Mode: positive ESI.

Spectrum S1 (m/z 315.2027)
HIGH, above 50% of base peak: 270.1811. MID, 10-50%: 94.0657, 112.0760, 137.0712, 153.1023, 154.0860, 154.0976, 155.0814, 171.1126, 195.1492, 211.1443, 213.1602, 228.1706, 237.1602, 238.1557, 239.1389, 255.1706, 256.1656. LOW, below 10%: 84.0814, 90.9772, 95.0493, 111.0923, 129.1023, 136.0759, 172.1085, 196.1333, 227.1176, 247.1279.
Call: Tentative composition C14H27N4O4+. Confidence 0.79. RT 2.8 min.
Fragment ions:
  84.0814 C5H10N+
  94.0657 C6H8N+
  95.0493 C6H7O+
  111.0923 C6H11N2+
  112.0760 C6H10NO+
  129.1023 C6H13N2O+
  136.0759 C8H10NO+
  137.0712 C7H9N2O+
  153.1023 C8H13N2O+
  154.0860 C8H12NO2+
  154.0976 C7H12N3O+
  155.0814 C7H11N2O2+
  171.1126 C8H15N2O2+
  172.1085 C7H14N3O2+
  195.1492 C11H19N2O+
  196.1333 C11H18NO2+
  211.1443 C11H19N2O2+
  213.1602 C11H21N2O2+
  228.1706 C11H22N3O2+ (C3H5NO2 lost)
  237.1602 C13H21N2O2+ (CH6N2O2 lost)
  238.1557 C12H20N3O2+ (C2H7NO2 lost)
  239.1389 C12H19N2O3+ (C2H8N2O lost)
  255.1706 C13H23N2O3+ (CH4N2O lost)
  256.1656 C12H22N3O3+ (C2H5NO lost)
  270.1811 C13H24N3O3+ (CH3NO lost)

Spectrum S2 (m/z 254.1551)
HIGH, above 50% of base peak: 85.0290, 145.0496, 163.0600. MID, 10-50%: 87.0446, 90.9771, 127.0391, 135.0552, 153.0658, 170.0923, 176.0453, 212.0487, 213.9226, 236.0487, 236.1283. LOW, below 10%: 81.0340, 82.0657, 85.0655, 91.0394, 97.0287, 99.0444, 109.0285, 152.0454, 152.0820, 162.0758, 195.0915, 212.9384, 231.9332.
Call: Small ions: 91.0394 C3H7O3+. RT 2.8 min.

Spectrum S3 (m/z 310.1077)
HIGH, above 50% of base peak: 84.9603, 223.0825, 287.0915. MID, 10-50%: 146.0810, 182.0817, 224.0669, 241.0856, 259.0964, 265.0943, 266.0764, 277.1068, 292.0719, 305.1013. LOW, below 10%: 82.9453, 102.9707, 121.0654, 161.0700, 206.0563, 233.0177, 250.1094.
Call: Small ions: 146.0810 C6H12NO3+, 121.0654 C8H9O+. RT 2.9 min.

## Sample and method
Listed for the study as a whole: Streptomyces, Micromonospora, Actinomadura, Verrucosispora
Instrument: Q Exactive
Medium: medium A1
Strain: PTE-034
Material: bacterial culture crude extract
Time: 7 days
Method: Q Exactive, C18, positive mode
Extract: ethyl acetate
Project: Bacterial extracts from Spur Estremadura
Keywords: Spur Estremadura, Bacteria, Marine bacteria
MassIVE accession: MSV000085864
